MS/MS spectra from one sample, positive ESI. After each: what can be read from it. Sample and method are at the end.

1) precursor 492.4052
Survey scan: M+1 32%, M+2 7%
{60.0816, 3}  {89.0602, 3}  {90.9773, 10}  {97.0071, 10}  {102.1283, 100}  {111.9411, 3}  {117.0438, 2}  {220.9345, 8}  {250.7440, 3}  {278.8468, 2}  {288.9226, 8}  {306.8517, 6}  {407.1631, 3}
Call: Best ion formula, uncertain: C30H54NO4+. Confidence 0.82. Elutes at 5.2 min. CE 27.5.
Fragment ions: m/z 102.1283 C6H16N+

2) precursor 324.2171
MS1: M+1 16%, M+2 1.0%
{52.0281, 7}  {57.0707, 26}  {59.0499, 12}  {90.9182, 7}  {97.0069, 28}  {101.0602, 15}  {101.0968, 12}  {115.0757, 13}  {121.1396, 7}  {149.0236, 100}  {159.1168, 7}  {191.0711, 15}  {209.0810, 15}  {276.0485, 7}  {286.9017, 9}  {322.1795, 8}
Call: Likely formula C18H26O4 ([M+NH4]+, ion C18H30NO4+). Likely class: Benzene and substituted derivatives. Confidence 0.72. Elutes at 5.2 min. CE 27.5.
Fragment ions: m/z 209.0810 C11H13O4+; m/z 159.1168 C12H15+; m/z 149.0236 C8H5O3+; m/z 115.0757 C6H11O2+; m/z 101.0968 C6H13O+; m/z 101.0602 C5H9O2+; m/z 59.0499 C3H7O+; m/z 57.0707 C4H9+
Ranked candidates for C18H26O4 [M+NH4]+: 2-O-heptyl 1-O-propyl benzene-1,2-dicarboxylate, CCCCCCCOC(=O)c1ccccc1C(=O)OCCC 16%; CCCOC(=O)c1ccccc1C(=O)OC(C(C)C)C(C)C 6%; 4-O-heptyl 1-O-propyl benzene-1,4-dicarboxylate, CCCCCCCOC(=O)c1ccc(C(=O)OCCC)cc1 5%; 3-O-heptyl 1-O-propyl benzene-1,3-dicarboxylate, CCCCCCCOC(=O)c1cccc(C(=O)OCCC)c1 3%; something else 70%

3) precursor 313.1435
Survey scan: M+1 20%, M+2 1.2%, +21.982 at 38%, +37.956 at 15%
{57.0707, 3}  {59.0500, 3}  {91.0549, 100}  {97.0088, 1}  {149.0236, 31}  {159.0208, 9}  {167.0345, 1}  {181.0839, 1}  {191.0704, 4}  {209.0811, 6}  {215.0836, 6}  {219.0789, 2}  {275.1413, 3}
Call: Likely Benzyl butyl phthalate, CCCCOC(=O)c1ccccc1C(=O)OCc1ccccc1 or a close isomer (C19H20O4, [M+H]+). Likely class: Benzene and substituted derivatives. Confidence 0.83. Elutes at 5.2 min. CE 27.5.
Fragment ions: m/z 209.0811 C11H13O4+; m/z 149.0236 C8H5O3+; m/z 91.0549 C7H7+
Ranked candidates for C19H20O4 [M+H]+: Benzyl butyl phthalate, CCCCOC(=O)c1ccccc1C(=O)OCc1ccccc1 83%; something else 17%

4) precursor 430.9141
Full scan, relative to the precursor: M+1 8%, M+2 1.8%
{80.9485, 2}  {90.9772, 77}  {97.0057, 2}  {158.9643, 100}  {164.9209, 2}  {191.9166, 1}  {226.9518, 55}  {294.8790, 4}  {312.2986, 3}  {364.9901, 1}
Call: Reads as salt cluster ion (C6H6O12Na7+). Confidence 0.84. Elutes at 5.2 min. CE 27.5.

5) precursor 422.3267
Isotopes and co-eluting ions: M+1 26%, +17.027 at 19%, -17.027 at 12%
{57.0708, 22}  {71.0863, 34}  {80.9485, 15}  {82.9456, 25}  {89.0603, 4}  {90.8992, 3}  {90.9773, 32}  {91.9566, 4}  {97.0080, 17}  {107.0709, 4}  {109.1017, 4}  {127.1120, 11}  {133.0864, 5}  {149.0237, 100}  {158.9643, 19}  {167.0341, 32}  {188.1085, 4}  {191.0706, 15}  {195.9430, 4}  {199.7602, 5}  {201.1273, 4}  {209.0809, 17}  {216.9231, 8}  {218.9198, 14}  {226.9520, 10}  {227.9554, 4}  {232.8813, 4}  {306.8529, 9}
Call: Likely formula C25H40O4 ([M+NH4]+, ion C25H44NO4+). Likely class: Benzene and substituted derivatives. Confidence 0.71. Elutes at 5.3 min. CE 27.5.
Fragment ions: m/z 209.0809 C11H13O4+; m/z 191.0706 C11H11O3+; m/z 167.0341 C8H7O4+; m/z 149.0237 C8H5O3+; m/z 127.1120 C8H15O+; m/z 107.0709 C4H11O3+; m/z 71.0863 C5H11+; m/z 57.0708 C4H9+
Ranked candidates for C25H40O4 [M+NH4]+: 3-O-nonyl 1-O-octyl benzene-1,3-dicarboxylate, CCCCCCCCCOC(=O)c1cccc(C(=O)OCCCCCCCC)c1 4%; 1-O-propyl 3-O-tetradecyl benzene-1,3-dicarboxylate, CCCCCCCCCCCCCCOC(=O)c1cccc(C(=O)OCCC)c1 4%; 1-O-propyl 4-O-tetradecyl benzene-1,4-dicarboxylate, CCCCCCCCCCCCCCOC(=O)c1ccc(C(=O)OCCC)cc1 4%; something else 88%

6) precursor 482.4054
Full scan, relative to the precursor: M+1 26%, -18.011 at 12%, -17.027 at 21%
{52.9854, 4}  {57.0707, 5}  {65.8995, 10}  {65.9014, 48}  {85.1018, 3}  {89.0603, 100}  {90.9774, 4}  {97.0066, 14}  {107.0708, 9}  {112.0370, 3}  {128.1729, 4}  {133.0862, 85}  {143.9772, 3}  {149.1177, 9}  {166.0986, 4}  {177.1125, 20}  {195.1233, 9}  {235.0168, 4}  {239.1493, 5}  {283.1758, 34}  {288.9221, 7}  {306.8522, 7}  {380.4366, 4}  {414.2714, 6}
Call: Likely formula C25H52O7 ([M+NH4]+, ion C25H56NO7+). Likely class: Organooxygen compounds. Confidence 0.87. Elutes at 5.3 min. CE 27.5.
Fragment ions: m/z 283.1758 C12H27O7+; m/z 239.1493 C10H23O6+; m/z 195.1233 C8H19O5+; m/z 149.1177 C7H17O3+; m/z 107.0708 C4H11O3+; m/z 57.0707 C4H9+
Ranked candidates for C25H52O7 [M+NH4]+: CCCCCCCCCCCCCOCCOCCOCCOCCOCCOCCO 27%; CCCCCCCCCCCC(C)OCCOCCOCCOCCOCCOCCO (in silico) 8%; something else 65%

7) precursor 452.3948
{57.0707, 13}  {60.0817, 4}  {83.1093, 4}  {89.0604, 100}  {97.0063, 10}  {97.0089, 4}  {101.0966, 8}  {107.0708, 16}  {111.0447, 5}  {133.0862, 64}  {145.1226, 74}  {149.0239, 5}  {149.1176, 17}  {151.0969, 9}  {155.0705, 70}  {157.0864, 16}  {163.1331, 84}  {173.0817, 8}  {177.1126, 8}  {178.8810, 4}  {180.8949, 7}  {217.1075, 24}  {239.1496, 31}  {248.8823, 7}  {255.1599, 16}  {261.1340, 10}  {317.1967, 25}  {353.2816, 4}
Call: Likely formula C24H50O6 ([M+NH4]+, ion C24H54NO6+). Confidence 0.78. The spectrum may be mixed. Elutes at 5.3 min. CE 27.5.
Fragment ions: m/z 239.1496 C10H23O6+; m/z 173.0817 C8H13O4+; m/z 163.1331 C8H19O3+; m/z 157.0864 C8H13O3+; m/z 155.0705 C8H11O3+; m/z 151.0969 C6H15O4+; m/z 149.1176 C7H17O3+; m/z 145.1226 C8H17O2+; m/z 111.0447 C6H7O2+; m/z 107.0708 C4H11O3+; m/z 101.0966 C6H13O+; m/z 57.0707 C4H9+
Ranked candidates for C24H50O6 [M+NH4]+: CCCCCCCCCCCCCCOCCOCCOCCOCCOCCO 19%; CCCCCCCCCCOCCOCCOCCOCCOCCOCCCC 9%; something else 72%

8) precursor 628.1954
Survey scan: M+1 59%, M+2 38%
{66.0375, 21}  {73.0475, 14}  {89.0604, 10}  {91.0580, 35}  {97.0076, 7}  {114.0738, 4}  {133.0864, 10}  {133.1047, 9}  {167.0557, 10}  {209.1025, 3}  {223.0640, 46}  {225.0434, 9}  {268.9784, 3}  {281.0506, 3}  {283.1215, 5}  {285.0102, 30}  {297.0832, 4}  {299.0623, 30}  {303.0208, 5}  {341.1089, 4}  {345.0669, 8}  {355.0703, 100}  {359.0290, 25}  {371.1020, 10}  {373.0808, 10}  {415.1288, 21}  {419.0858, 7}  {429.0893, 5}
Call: Reads as siloxane background ion. Confidence 0.95. Elutes at 5.3 min. CE 27.5.

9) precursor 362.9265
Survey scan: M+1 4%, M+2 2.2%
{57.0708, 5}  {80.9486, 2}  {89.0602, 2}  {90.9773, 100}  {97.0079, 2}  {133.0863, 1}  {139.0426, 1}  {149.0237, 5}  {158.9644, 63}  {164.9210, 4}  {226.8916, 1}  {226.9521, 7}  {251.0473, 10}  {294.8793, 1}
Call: Reads as salt cluster ion (C5H5O10Na6+). Confidence 0.94. Elutes at 5.3 min. CE 27.5.

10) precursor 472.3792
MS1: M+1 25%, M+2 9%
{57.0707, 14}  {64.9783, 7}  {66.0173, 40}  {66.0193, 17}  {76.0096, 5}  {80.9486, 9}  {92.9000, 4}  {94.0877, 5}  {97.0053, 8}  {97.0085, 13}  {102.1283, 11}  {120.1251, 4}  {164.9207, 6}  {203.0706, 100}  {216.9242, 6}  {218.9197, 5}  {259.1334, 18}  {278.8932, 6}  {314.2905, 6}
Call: Best ion formula, uncertain: C30H50NO3+. A better scan would help confirm this. Confidence 0.69. Elutes at 5.4 min. CE 27.5.
Fragment ions: m/z 259.1334 C16H19O3+; m/z 203.0706 C12H11O3+; m/z 102.1283 C6H16N+; m/z 57.0707 C4H9+

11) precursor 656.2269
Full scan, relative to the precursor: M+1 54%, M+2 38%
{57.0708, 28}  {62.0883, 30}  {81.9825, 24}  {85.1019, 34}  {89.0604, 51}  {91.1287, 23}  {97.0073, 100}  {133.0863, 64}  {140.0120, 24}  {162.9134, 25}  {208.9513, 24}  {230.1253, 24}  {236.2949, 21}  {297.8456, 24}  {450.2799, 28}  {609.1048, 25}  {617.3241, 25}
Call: By mass alone: 133.0863 C6H13O3+, 89.0604 C4H9O2+. Elutes at 5.4 min. CE 27.5.

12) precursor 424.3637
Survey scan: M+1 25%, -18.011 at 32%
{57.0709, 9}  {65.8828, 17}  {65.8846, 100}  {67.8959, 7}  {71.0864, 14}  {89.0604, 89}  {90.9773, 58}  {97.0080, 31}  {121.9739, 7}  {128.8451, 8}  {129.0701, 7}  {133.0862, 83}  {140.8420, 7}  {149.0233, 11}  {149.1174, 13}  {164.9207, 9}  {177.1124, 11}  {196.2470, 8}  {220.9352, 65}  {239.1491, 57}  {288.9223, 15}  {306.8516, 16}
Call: The ion is C22H50NO6+. Much of the strong signal is not assigned to this ion. Elutes at 5.4 min. CE 27.5.

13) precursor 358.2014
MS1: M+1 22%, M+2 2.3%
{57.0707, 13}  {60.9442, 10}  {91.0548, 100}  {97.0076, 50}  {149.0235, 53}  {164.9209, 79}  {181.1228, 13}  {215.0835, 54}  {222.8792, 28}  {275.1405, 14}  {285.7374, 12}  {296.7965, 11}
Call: Best ion formula, uncertain: C21H28NO4+. A better scan would help confirm this. Much of the strong signal is not assigned to this ion. Elutes at 5.4 min. CE 27.5.

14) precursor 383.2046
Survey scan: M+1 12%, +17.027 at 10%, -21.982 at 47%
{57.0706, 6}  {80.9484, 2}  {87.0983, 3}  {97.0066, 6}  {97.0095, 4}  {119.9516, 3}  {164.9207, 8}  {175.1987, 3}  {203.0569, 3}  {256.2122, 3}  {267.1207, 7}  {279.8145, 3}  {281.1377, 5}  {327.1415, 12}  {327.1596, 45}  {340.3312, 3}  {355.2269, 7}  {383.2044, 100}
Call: The ion is C18H32NaO7+. Elutes at 5.4 min. CE 27.5.

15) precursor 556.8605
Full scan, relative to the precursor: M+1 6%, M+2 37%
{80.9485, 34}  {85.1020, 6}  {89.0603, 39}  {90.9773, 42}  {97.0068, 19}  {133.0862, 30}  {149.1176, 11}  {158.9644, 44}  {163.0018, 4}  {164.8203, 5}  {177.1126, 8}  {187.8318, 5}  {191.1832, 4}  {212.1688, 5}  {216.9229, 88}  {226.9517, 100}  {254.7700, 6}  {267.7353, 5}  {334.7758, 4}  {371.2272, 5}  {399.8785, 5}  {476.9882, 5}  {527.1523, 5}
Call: Reads as inorganic or metal-containing ion. Confidence 0.80. Elutes at 5.4 min. CE 27.5.

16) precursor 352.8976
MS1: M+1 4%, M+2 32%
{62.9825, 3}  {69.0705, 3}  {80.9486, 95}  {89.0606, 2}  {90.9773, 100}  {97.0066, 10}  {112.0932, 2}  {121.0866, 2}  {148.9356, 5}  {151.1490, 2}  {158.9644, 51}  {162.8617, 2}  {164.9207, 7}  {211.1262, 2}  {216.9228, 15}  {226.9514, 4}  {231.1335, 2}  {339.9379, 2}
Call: Reads as inorganic or metal-containing ion. Confidence 0.80. Elutes at 5.4 min. CE 27.5.

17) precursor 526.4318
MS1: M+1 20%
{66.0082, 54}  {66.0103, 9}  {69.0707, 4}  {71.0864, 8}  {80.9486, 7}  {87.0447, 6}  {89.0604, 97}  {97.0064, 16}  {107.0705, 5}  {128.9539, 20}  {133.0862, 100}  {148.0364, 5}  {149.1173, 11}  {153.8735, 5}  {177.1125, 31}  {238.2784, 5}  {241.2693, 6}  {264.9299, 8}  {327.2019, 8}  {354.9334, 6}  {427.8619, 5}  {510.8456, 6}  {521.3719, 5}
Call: Likely formula C27H56O8 ([M+NH4]+, ion C27H60NO8+). Likely class: Organooxygen compounds. Confidence 0.89. Elutes at 5.5 min. CE 27.5.
Fragment ions: m/z 327.2019 C14H31O8+; m/z 149.1173 C7H17O3+; m/z 107.0705 C4H11O3+; m/z 87.0447 C4H7O2+; m/z 71.0864 C5H11+; m/z 69.0707 C5H9+
Ranked candidates for C27H56O8 [M+NH4]+: CCCCCCCCCCCCCOCCOCCOCCOCCOCCOCCOCCO 27%; CC(C)CCCCCCCCCCOCCOCCOCCOCCOCCOCCOCCO 7%; CCCCCCCCCCCC(C)OCCOCCOCCOCCOCCOCCOCCO (in silico) 4%; something else 62%

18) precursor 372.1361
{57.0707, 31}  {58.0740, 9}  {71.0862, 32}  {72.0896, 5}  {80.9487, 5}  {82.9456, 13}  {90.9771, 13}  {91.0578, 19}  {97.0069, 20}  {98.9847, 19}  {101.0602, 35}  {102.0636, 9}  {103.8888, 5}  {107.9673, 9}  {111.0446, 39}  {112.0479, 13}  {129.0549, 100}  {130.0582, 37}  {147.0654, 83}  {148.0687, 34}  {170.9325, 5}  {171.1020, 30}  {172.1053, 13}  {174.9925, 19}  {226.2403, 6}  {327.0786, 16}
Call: Formula candidates: C19H19FN3O4+ (50% of fragment height). If right, neutral C19H18FN3O4, [M+H]+. If C19H19FN3O4+: fragments: 327.0786 C17H12FN2O4+, 171.1020 C9H15O3+, 147.0654 C6H11O4+, 129.0549 C6H9O3+, 101.0602 C5H9O2+, 71.0862 C5H11+, 57.0707 C4H9+. The spectrum may be mixed. Elutes at 5.5 min. CE 27.5.

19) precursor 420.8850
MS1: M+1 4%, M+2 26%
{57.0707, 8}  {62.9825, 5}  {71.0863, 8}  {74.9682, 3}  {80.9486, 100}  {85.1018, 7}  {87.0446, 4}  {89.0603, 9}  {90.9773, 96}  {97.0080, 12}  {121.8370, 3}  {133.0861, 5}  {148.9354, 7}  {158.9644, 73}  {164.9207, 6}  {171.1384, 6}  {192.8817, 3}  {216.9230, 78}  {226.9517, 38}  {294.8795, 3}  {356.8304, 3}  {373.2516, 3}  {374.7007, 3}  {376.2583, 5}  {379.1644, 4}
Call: Reads as inorganic or metal-containing ion. Confidence 0.80. Elutes at 5.5 min. CE 27.5.

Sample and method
Organism or sample type: Homo sapiens
MS platform: Thermo Q Exactive Orbitrap
Preparation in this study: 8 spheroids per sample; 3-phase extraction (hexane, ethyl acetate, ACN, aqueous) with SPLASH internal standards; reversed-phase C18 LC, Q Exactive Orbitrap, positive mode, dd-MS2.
This injection: time: day 6; material: Adipocyte spheroids; treatment: adipogenic differentiation cocktail; method: ACN phase; reversed phase C18; positive mode; extract: ACN phase; strain: TERT-hWA
Dataset: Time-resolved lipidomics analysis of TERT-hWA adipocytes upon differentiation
